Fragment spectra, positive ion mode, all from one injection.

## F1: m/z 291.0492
strong (>30%): 166.086 [C9H12NO2+] 159.028 120.081 [C8H10N+] 84.081 [C5H10N+] 72.081 [C4H10N+] 70.066 [C4H8N+]
medium (5-30%): 268.890 250.880 204.102 175.001 [C5H4KN4O+] 147.044 129.102 116.071 [C5H10NO2+] 110.071 [C5H8N3+] 100.076 [C5H10NO+] 88.040 [C3H6NO2+] 86.097 85.029 [C4H5O2+] 84.045 [C4H6NO+] 67.055 [C5H7+] 60.045 [C2H6NO+] 56.050 [C3H6N+]
Call: Tentatively Deoxyinosine, O=c1[nH]cnc2c1ncn2C1CC(O)C(CO)O1 or a related isomer (C10H12N4O4, [M+K]+). This ion alone may not settle the call. (p = 0.58). Eluted at 0.5 min.

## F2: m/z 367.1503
strong (>30%): 367.150 [precursor] 247.107 [C13H15N2O3+] 230.081 [C13H12NO3+] 161.132 [C12H17+] 156.081 [C11H10N+] 147.117 [C11H15+] 144.081 [C10H10N+] 135.117 [C10H15+] 133.101 [C10H13+] 119.086 [C9H11+] 109.101 [C8H13+] 107.086 [C8H11+] 105.070 [C8H9+] 95.086 [C7H11+] 93.070 [C7H9+] 84.081 [C5H10N+] 83.086 [C6H11+] 81.070 [C6H9+] 70.066 [C4H8N+] 69.070 [C5H9+] 67.055 [C5H7+]
medium (5-30%): 184.075 [C12H10NO+]
Call: Best ion formula, uncertain: C17H23N2O7+. A better scan would help confirm this. (p = 0.80). Eluted at 0.5 min.

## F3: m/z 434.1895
strong (>30%): 434.188 [precursor]
medium (5-30%): 201.069 [C8H13N2O2S+] 169.097 [C8H13N2O2+] 159.059 [C6H11N2OS+] 137.046 129.102 [C6H13N2O+] 127.087 [C6H11N2O+] 120.081 [C8H10N+] 112.112 [C7H14N+] 112.039 [C5H6NO2+] 107.994 [C2H6NS2+] 86.097 [C5H12N+] 84.081 [C5H10N+] 84.045 [C4H6NO+] 72.081 [C4H10N+] 70.066 [C4H8N+]
weak (<5%): 323.156 [C12H27N4O2S2+] 240.170 151.087 [C8H11N2O+] 110.097 [C7H12N+] 99.056 [C4H7N2O+] 58.066 [C3H8N+]
Call: Ion C17H32N5O4S2+, likely [M+H]+ of C17H31N5O4S2; structure open. A better scan would help confirm this. (p = 0.80). Eluted at 0.5 min.

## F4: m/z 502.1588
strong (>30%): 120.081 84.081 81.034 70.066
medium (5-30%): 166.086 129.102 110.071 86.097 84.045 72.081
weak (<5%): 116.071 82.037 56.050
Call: By mass alone: 120.081 C8H10N+, 110.071 C5H8N3+, 86.097 C5H12N+, 84.081 C5H10N+, 84.045 C4H6NO+, 81.034 C5H5O+, 72.081 C4H10N+, 70.066 C4H8N+. Commonly read as 120.081 (phenylalanine immonium), 84.081 (lysine or pipecolate immonium), 70.066 (proline immonium), though other structures fit. Candidate ion formulas, none certain: C20H29N3O10P+ 0.09. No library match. Eluted at 0.6 min.

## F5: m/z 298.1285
strong (>30%): 280.117 [C14H18NO5+] 262.107 [C14H16NO4+] 234.112 [C13H16NO3+] 166.072 [C5H12NO5+] 152.057 [C4H10NO5+] 136.062 [C4H10NO4+] 120.081 [C8H10N+] 95.086 [C7H11+] 84.081 [C5H10N+] 83.086 [C6H11+] 81.070 [C6H9+] 70.066 [C4H8N+] 69.070 [C5H9+] 57.071 [C4H9+] 55.055 [C4H7+]
medium (5-30%): 247.242 132.081 [C9H10N+] 121.101 [C9H13+] 97.101 [C7H13+] 93.070 [C7H9+] 91.055 [C7H7+] 67.055 [C5H7+]
Call: The ion is C14H20NO6+. A better scan would help confirm this. (p = 0.93). Eluted at 0.6 min.

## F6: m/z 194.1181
strong (>30%): 194.117 [precursor] 176.071 172.952 170.914 154.942 147.064 136.931 135.044 [C8H7O2+] 86.097 [C5H12N+] 84.081 [C5H10N+] 81.070 [C6H9+] 70.066 [C4H8N+]
medium (5-30%): 188.924 175.059 146.060 [C9H8NO+] 91.055 [C7H7+] 89.060 81.034 [C5H5O+] 79.055 [C6H7+] 72.081 [C4H10N+] 67.055 [C5H7+] 58.066 [C3H8N+]
Call: Best ion formula, uncertain: C11H16NO2+. (p = 0.81). Eluted at 0.6 min.

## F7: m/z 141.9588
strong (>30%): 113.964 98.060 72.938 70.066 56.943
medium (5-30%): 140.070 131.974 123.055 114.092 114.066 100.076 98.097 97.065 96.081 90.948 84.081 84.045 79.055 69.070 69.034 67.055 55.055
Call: Likely iron adduct ion: FeC3H4NO2+. A better scan would help confirm this. (p = 0.95). Eluted at 0.6 min.

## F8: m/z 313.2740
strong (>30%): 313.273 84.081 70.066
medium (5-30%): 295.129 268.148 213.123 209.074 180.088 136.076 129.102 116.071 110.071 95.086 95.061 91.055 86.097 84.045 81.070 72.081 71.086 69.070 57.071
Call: By mass alone: 110.071 C5H8N3+, 95.086 C7H11+, 95.061 C5H7N2+, 91.055 C7H7+, 86.097 C5H12N+, 84.081 C5H10N+, 84.045 C4H6NO+, 81.070 C6H9+, 72.081 C4H10N+, 71.086 C5H11+, 70.066 C4H8N+, 69.070 C5H9+, 57.071 C4H9+. Commonly read as 110.071 (histidine immonium), 91.055 (benzyl or tropylium), 84.081 (lysine or pipecolate immonium), though other structures fit. Formula: undetermined. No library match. Eluted at 0.6 min.

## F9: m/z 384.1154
strong (>30%): 252.072 162.077 132.077 [C4H10N3O2+] 84.081 [C5H10N+] 70.066 [C4H8N+]
medium (5-30%): 384.114 [precursor] 234.062 192.051 188.056 175.119 136.062 [C5H6N5+ protonated adenine] 129.102 [C6H13N2O+] 120.081 [C8H10N+] 116.071 [C5H10NO2+] 110.072 [C5H8N3+] 109.065 [C7H9O+] 97.065 [C6H9O+] 95.086 [C7H11+] 84.045 [C4H6NO+] 81.070 [C6H9+] 72.081 [C4H10N+] 60.045 [C2H6NO+]
Call: [M+H]+ of C14H17N5O8, probably S-N6-succinyladenosine, O=C(O)CC(Nc1ncnc2c1ncn2C1OC(CO)C(O)C1O)C(=O)O. (p = 0.85). Eluted at 0.6 min.
Candidates for C14H17N5O8 [M+H]+, with the chance of each: S-N6-succinyladenosine, O=C(O)CC(Nc1ncnc2c1ncn2C1OC(CO)C(O)C1O)C(=O)O: 85%; other: 15%

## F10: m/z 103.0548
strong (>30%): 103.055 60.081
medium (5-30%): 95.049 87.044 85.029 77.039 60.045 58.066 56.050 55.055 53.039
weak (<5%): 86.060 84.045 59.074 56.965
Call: Best ion formula, uncertain: C8H7+. May be an in-source fragment. Some main peaks are unassigned, so the spectrum may be mixed. Eluted at 0.6 min.

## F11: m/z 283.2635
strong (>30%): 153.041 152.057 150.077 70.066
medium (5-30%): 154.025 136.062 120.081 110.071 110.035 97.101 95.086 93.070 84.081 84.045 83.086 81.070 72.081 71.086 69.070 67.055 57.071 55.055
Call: By mass alone: 97.101 C7H13+, 95.086 C7H11+, 83.086 C6H11+, 81.070 C6H9+, 72.081 C4H10N+, 71.086 C5H11+, 70.066 C4H8N+, 69.070 C5H9+, 67.055 C5H7+, 57.071 C4H9+, 55.055 C4H7+. Commonly read as 70.066 (proline immonium), though other structures fit. Formula: undetermined. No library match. Eluted at 0.6 min.

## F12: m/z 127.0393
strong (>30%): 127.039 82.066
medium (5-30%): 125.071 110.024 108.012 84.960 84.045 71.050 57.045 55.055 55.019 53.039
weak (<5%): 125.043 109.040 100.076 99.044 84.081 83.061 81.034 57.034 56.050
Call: Neutral losses: CO to 99.044, CH2O2 to 81.034, C2H2O3 to 53.039. By mass alone: 99.044 C5H7O2+, 81.034 C5H5O+, 71.050 C4H7O+, 57.045 C2H5N2+, 57.034 C3H5O+, 55.055 C4H7+, 55.019 C3H3O+, 53.039 C4H5+. Formula: undetermined. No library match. Eluted at 0.6 min.

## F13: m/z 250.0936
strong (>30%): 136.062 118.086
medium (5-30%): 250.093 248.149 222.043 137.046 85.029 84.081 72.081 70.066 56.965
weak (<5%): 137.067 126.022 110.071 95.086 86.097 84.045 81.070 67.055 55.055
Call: Best ion formula, uncertain: C9H16NO7+. May be an in-source fragment. Eluted at 0.6 min.

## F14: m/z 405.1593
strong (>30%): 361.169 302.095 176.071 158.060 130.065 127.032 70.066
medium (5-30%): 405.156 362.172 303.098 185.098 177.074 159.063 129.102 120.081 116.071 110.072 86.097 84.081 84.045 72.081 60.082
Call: Candidate ion formulas, none certain: C19H25N4O4S+ 0.52. Top candidate: [M+H]+ of C19H24N4O4S. Under C19H25N4O4S+: peaks explained: 361.169 C18H25N4O2S+, 302.095 C15H16N3O2S+, 176.071 C10H10NO2+, 158.060 C10H8NO+, 130.065 C9H8N+, 129.102 C6H13N2O+, 127.032 C5H7N2S+, 120.081 C8H10N+, 116.071 C5H10NO2+, 110.072 C5H8N3+, 86.097 C5H12N+, 84.081 C5H10N+, 84.045 C4H6NO+, 72.081 C4H10N+, 70.066 C4H8N+, 60.082 C3H10N+. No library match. Eluted at 0.6 min.

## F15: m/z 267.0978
strong (>30%): 120.044 [C7H6NO+ (*C(=O)c1ccc(N)cc1)]
medium (5-30%): 153.041 137.046 [C4H9O5+] 136.062 [C4H10NO4+] 121.048 120.081 [C8H10N+] 110.071 95.086 [C7H11+] 84.081 [C5H10N+] 81.070 [C6H9+] 72.081 [C4H10N+] 70.066 [C4H8N+] 69.070 [C5H9+] 67.055 [C5H7+] 55.055 [C4H7+]
weak (<5%): 265.253 129.102 109.101 [C8H13+] 86.097 84.045 [C4H6NO+] 83.086 [C6H11+] 57.071 [C4H9+]
Call: [M+H]+ of C12H14N2O5, probably Aminobenzoyl-glutamate, Nc1ccc(C(=O)NC(CCC(=O)O)C(=O)O)cc1. Class: Carboxylic acids and derivatives. (p = 0.73). Eluted at 0.6 min.
Candidates for C12H14N2O5 [M+H]+, with the chance of each: Aminobenzoyl-glutamate, Nc1ccc(C(=O)NC(CCC(=O)O)C(=O)O)cc1: 73%; other: 27%

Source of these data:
Source: Mus musculus
MS platform: Q Exactive Plus
Study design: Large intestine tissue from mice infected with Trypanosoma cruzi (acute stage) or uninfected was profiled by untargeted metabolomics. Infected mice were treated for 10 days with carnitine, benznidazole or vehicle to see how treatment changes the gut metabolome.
Sample: health: acute Chagas disease (T. cruzi infected); treatment: benznidazole; time: 10 days of treatment; material: large intestine tissue; intestine segment position: C
Dataset: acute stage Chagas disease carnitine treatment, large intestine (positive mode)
